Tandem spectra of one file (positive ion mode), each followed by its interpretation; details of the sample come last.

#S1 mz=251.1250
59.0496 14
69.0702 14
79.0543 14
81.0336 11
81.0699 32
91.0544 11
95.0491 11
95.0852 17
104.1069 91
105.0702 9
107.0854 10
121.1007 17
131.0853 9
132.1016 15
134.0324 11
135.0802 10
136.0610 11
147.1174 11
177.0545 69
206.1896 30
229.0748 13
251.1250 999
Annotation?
The ion is C12H20NaO4+. Another ion of the same compound would help confirm this. Retention time: 207 s.

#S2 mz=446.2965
56.0498 149 C3H6N+
67.0545 98 C5H7+
69.0701 100 C5H9+
71.0857 82 C5H11+
81.0699 243 C6H9+
93.0697 83 C7H9+
95.0855 250 C7H11+
99.0805 116 C6H11O+
102.0549 350 C4H8NO2+
104.0528 449 C4H10NS+
109.1011 141 C8H13+
118.0861 332 C5H12NO2+
119.0853 115 C9H11+
121.1011 98 C9H13+
133.0317 556 C5H9O2S+
133.1010 92 C10H13+
135.1165 87 C10H15+
147.1168 115 C11H15+
150.0582 999 C5H12NO2S+
160.0961 128 C7H14NO3+
173.1323 79 C13H17+
279.2314 97 C18H31O2+
Best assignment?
Ion C23H44NO5S+, likely [M+H]+ of C23H43NO5S; structure open. Likely class: Carboxylic acids and derivatives. Estimated probability 0.90. Retention time: 202 s.

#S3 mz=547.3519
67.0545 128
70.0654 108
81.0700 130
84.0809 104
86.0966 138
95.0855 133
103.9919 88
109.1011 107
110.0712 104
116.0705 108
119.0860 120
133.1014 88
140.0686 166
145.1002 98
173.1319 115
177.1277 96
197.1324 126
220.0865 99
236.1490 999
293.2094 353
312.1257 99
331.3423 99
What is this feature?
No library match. No formula scored well. By mass alone: 173.1319 C13H17+, 133.1014 C10H13+, 119.0860 C9H11+, 116.0705 C5H10NO2+, 109.1011 C8H13+, 95.0855 C7H11+, 86.0966 C5H12N+, 84.0809 C5H10N+, 81.0700 C6H9+, 70.0654 C4H8N+, 67.0545 C5H7+. Retention time: 210 s.

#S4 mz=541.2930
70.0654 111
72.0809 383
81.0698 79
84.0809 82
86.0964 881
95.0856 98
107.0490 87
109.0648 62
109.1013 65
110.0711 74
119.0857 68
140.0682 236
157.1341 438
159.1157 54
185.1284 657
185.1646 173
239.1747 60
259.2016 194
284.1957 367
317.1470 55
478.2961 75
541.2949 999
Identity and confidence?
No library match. No formula scored well. By mass alone: 157.1341 C8H17N2O+, 119.0857 C9H11+, 109.1013 C8H13+, 95.0856 C7H11+, 86.0964 C5H12N+, 84.0809 C5H10N+, 81.0698 C6H9+, 72.0809 C4H10N+, 70.0654 C4H8N+. Commonly read as 86.0964 (leucine or isoleucine immonium), though other structures fit. Retention time: 207 s.

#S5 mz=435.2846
109.1011 64 C8H13+
123.0552 999 C6H7N2O+
124.0393 192 C6H6NO2+
124.0586 54
173.1170 52 C9H17O3+
435.2836 114 C24H39N2O5+ precursor
Which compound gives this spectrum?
Tentative composition C24H39N2O5+. This scan alone may not settle the call. Estimated probability 0.73. Retention time: 204 s.

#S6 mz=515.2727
81.0701 19 C6H9+
84.0807 17 C5H10N+
86.0966 25 C5H12N+
93.0695 17 C7H9+
95.0855 16 C7H11+
126.0214 71
133.1005 15 C10H13+
140.0680 126 C5H9F3N+
145.0280 25 C9H5O2+
177.0546 99
203.0522 15
209.1333 15
335.2369 15
337.2389 15
353.2313 24
425.2502 45
447.3462 20
455.2602 19 C25H37F2O5+ (loss of CHFN2)
460.2513 16
462.2666 16 C26H37FNO5+ (loss of HF2N)
479.2707 15
515.2746 999 C26H38F3N2O5+ precursor
What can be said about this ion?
Ion C26H38F3N2O5+, likely [M+H]+ of C26H37F3N2O5; structure open. Estimated probability 0.73. Retention time: 208 s.
Candidates for C26H37F3N2O5 [M+H]+, with the chance of each: 39% COC(=O)C(CC(C)C(F)(F)F)NC(=O)C1CCC2C3CCC4NC(=O)CC(=O)C4(C)C3CCC12C; 61% not listed

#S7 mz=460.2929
67.0545 113 C5H7+
69.0700 120 C5H9+
81.0700 294 C6H9+
84.0443 502 C4H6NO+
93.0697 225 C7H9+
95.0854 258 C7H11+
102.0548 98 C4H8NO2+
105.0698 100 C8H9+
107.0855 213 C8H11+
109.1011 110 C8H13+
121.1010 241 C9H13+
123.1165 226 C9H15+
130.0499 999 C5H8NO3+
133.1011 119 C10H13+
135.1171 200 C10H15+
145.1010 107 C11H13+
147.1159 113 C11H15+
148.0603 592 C5H10NO4+
159.1167 199 C12H15+
177.1267 98 C12H17O+
277.2155 110 C18H29O2+
460.2889 105 C23H42NO8+ precursor
Best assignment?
Ion C23H42NO8+, likely [M+H]+ of C23H41NO8; structure open. Likely class: Carboxylic acids and derivatives. Estimated probability 0.89. Retention time: 207 s.

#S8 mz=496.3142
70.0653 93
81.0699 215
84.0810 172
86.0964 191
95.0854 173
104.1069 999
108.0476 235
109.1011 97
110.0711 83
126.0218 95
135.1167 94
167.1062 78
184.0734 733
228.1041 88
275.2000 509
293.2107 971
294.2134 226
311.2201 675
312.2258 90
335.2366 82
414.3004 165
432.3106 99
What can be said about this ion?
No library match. No formula scored well. By mass alone: 135.1167 C10H15+, 109.1011 C8H13+, 104.1069 C5H14NO+, 95.0854 C7H11+, 86.0964 C5H12N+, 84.0810 C5H10N+, 81.0699 C6H9+, 70.0653 C4H8N+. Commonly read as 104.1069 (choline), 84.0810 (lysine or pipecolate immonium), though other structures fit. Retention time: 207 s.

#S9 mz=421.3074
67.0545 64 C5H7+
69.0702 57 C5H9+
81.0700 122 C6H9+
83.0856 58 C6H11+
93.0700 104 C7H9+
95.0855 108 C7H11+
97.1012 66 C7H13+
105.0698 84 C8H9+
107.0854 117 C8H11+
109.1010 72 C8H13+
121.1011 86 C9H13+
125.0960 64 C8H13O+
133.1009 63 C10H13+
135.1169 51 C10H15+
145.1010 55 C11H13+
147.1163 65 C11H15+
159.1167 70 C12H15+
177.1276 60 C12H17O+
189.1118 53 C9H17O4+
275.2003 121 C18H27O2+
276.2035 55
421.3035 999 C24H41N2O4+ precursor
What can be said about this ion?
Tentative composition C24H41N2O4+. Estimated probability 0.53. Retention time: 209 s.

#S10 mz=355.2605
67.0546 150 C5H7+
81.0699 380 C6H9+
93.0699 234 C7H9+
95.0855 275 C7H11+
105.0697 222 C8H9+
107.0853 288 C8H11+
109.1012 239 C8H13+
119.0855 187 C9H11+
121.1014 213 C9H13+
131.0852 138 C10H11+
133.1012 237 C10H13+
135.1166 150 C10H15+
139.1116 147 C9H15O+
145.1010 218 C11H13+
147.1172 187 C11H15+
159.1167 268 C12H15+
161.1320 165 C12H17+
213.1637 263 C16H21+
259.1190 387
293.2091 184
305.0692 454
355.2636 999 C24H35O2+ precursor
Annotation?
Tentative composition C24H35O2+. Estimated probability 0.76. Retention time: 208 s.

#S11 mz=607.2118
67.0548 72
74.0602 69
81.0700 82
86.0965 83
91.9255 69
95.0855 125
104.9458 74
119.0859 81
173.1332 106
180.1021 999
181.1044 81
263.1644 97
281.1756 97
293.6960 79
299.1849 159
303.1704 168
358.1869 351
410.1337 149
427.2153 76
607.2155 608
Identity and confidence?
Tentative composition C31H36NaO11+. This scan alone may not settle the call. Retention time: 211 s.

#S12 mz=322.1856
69.0701 230 C5H9+
81.0700 300 C6H9+
83.0855 172 C6H11+
93.0700 231 C7H9+
95.0490 145 C6H7O+
95.0854 345 C7H11+
99.0805 122 C6H11O+
107.0853 208 C8H11+
109.0648 144 C7H9O+
109.1011 325 C8H13+
119.0855 216 C9H11+
121.1012 293 C9H13+
123.1168 221 C9H15+
133.1012 143 C10H13+
135.1167 157 C10H15+
137.1319 133 C10H17+
157.0495 999 C7H9O4+
203.0909 171 C9H15O5+
225.1604 224
287.1636 174
305.1731 134
305.2466 134
Best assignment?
Tentative composition C14H28NO7+. Estimated probability 0.54. Retention time: 206 s.

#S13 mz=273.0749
95.0491 161 C6H7O+
107.0490 285 C7H7O+
123.0439 986 C7H7O2+
124.0474 66
151.0389 272 C8H7O3+
153.0181 108 C7H5O4+
179.0338 501 C9H7O4+ (loss of C6H6O)
180.0369 51
227.0705 177 C14H11O3+ (loss of CH2O2)
232.1214 44
255.0650 266 C15H11O4+ (loss of H2O)
273.0752 999 C15H13O5+ precursor
What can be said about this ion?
Tentatively BIDD:ER0071, O=C1c2c(O)cc(O)cc2OCC1c1ccc(O)cc1 (C15H12O5, [M+H]+). Likely class: Isoflavonoids. Estimated probability 0.52. Retention time: 204 s.
Candidates for C15H12O5 [M+H]+, with the chance of each: 52% BIDD:ER0071, O=C1c2c(O)cc(O)cc2OCC1c1ccc(O)cc1; 18% 6-Hydroxydihydrodaidzein, O=C1c2cc(O)c(O)cc2OCC1c1ccc(O)cc1; 5% 8-Hydroxydihydrodaidzein, O=C1c2ccc(O)c(O)c2OCC1c1ccc(O)cc1; 4% 7,8-dihydroxy-3-(4-hydroxyphenyl)-3,4-dihydrochromen-2-one, O=C1Oc2c(ccc(O)c2O)CC1c1ccc(O)cc1; 21% not listed

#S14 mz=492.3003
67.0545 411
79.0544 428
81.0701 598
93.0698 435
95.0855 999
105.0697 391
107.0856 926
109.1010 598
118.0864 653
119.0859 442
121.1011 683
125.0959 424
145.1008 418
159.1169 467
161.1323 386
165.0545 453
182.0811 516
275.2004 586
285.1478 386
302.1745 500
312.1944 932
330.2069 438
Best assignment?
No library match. No formula scored well. By mass alone: 161.1323 C12H17+, 159.1169 C12H15+, 145.1008 C11H13+, 121.1011 C9H13+, 119.0859 C9H11+, 118.0864 C5H12NO2+, 109.1010 C8H13+, 107.0856 C8H11+, 105.0697 C8H9+, 95.0855 C7H11+, 93.0698 C7H9+, 81.0701 C6H9+, 79.0544 C6H7+, 67.0545 C5H7+. Retention time: 205 s.

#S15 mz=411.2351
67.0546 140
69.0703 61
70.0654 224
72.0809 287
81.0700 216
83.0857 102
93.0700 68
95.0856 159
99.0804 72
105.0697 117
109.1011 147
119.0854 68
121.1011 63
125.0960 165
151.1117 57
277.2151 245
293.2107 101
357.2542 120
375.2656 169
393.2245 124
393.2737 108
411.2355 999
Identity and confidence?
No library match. No formula scored well. Losses from the precursor: H2O to 393.2245. By mass alone: 121.1011 C9H13+, 119.0854 C9H11+, 109.1011 C8H13+, 105.0697 C8H9+, 95.0856 C7H11+, 93.0700 C7H9+, 83.0857 C6H11+, 81.0700 C6H9+, 72.0809 C4H10N+, 70.0654 C4H8N+, 69.0703 C5H9+, 67.0546 C5H7+. Commonly read as 70.0654 (proline immonium), though other structures fit. Retention time: 209 s.

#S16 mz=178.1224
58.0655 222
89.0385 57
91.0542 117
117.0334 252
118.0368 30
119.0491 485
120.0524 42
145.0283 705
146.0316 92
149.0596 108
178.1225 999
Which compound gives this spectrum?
Ion C11H16NO+, likely [M]+ of C11H16NO; structure open. Retention time: 203 s.

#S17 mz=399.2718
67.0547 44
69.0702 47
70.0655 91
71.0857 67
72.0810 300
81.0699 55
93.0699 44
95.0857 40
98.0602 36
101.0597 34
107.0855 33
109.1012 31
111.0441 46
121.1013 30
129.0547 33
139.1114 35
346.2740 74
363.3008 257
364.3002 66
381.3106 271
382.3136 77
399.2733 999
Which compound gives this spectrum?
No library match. No formula scored well. By mass alone: 121.1013 C9H13+, 109.1012 C8H13+, 107.0855 C8H11+, 95.0857 C7H11+, 93.0699 C7H9+, 81.0699 C6H9+, 72.0810 C4H10N+, 71.0857 C5H11+, 70.0655 C4H8N+, 69.0702 C5H9+, 67.0547 C5H7+. Commonly read as 70.0655 (proline immonium), though other structures fit. Retention time: 209 s.

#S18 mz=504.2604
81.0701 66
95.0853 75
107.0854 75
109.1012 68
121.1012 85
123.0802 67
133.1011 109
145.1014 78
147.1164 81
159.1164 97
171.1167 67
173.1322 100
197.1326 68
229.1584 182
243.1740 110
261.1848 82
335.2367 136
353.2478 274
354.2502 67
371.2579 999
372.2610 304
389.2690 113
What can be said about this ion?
The ion is C24H42NO8S+. Retention time: 211 s.

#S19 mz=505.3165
81.0699 112 C6H9+
95.0853 146 C7H11+
107.0856 141 C8H11+
109.1012 140 C8H13+
119.0856 141 C9H11+
121.1010 117 C9H13+
133.1011 128 C10H13+
145.1010 174 C11H13+
159.1168 196 C12H15+
173.1322 131 C13H17+
197.1319 236 C15H17+
229.1586 199 C16H21O+
243.1383 161 C16H19O2+
261.1476 141 C16H21O3+
301.1797 116 C19H25O3+
307.2399 125 C23H31+
335.2371 210
353.2464 481 C24H33O2+
354.2508 186
371.2579 999 C24H35O3+
372.2613 393
389.2682 217 C24H37O4+
Which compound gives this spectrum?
Ion C29H45O7+, likely [M+H]+ of C29H44O7; structure open. This scan alone may not settle the call. Estimated probability 0.86. Retention time: 210 s.

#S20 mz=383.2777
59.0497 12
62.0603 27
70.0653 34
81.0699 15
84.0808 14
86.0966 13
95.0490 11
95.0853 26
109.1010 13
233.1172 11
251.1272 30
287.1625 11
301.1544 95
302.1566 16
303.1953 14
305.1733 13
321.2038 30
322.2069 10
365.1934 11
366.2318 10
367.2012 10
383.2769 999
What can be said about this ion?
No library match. No formula scored well. By mass alone: 109.1010 C8H13+, 95.0853 C7H11+, 86.0966 C5H12N+, 84.0808 C5H10N+, 81.0699 C6H9+, 70.0653 C4H8N+, 62.0603 C2H8NO+, 59.0497 C3H7O+. Commonly read as 84.0808 (lysine or pipecolate immonium), 70.0653 (proline immonium), though other structures fit. Retention time: 205 s.

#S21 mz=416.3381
55.0548 17 C4H7+
60.0812 63 C3H10N+
67.0546 16 C5H7+
71.0858 40 C5H11+
72.0810 15 C4H10N+
81.0700 24 C6H9+
83.0856 18 C6H11+
86.0601 48 C4H8NO+
87.0439 24 C4H7O2+
93.0696 15 C7H9+
97.1011 36 C7H13+
99.0804 24 C6H11O+
102.0913 305 C5H12NO+
103.0945 18
104.0706 59 C4H10NO2+
104.1068 54 C5H14NO+
107.0855 18 C8H11+
125.0959 32 C8H13O+
416.3367 999 C23H46NO5+ precursor
What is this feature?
Tentative composition C23H46NO5+. Estimated probability 0.85. Retention time: 203 s.

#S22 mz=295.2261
67.0546 138 C5H7+
71.0858 187 C5H11+
79.0544 80 C6H7+
81.0700 132 C6H9+
93.0698 137 C7H9+
95.0855 104 C7H11+
97.1012 124 C7H13+
99.0803 139 C6H11O+
107.0855 106 C8H11+
121.1009 80 C9H13+
125.0960 113 C8H13O+
133.0494 76
133.1009 87 C10H13+
135.1167 82 C10H15+
151.1119 122 C10H15O+
157.0495 999
158.0530 113
189.1120 73
203.0910 160
231.1872 72
267.2057 69
277.2156 222 C18H29O2+ (loss of H2O)
Best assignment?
Tentative composition C18H31O3+. Estimated probability 0.80. Retention time: 206 s.

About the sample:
Species: Mus musculus
Acquired on: Q Exactive
Strain: C57BL/6N
Method: C18 UHPLC, Q Exactive, positive mode
Material: feces
Study: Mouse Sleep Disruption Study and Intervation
Keywords: Sleep Disruption
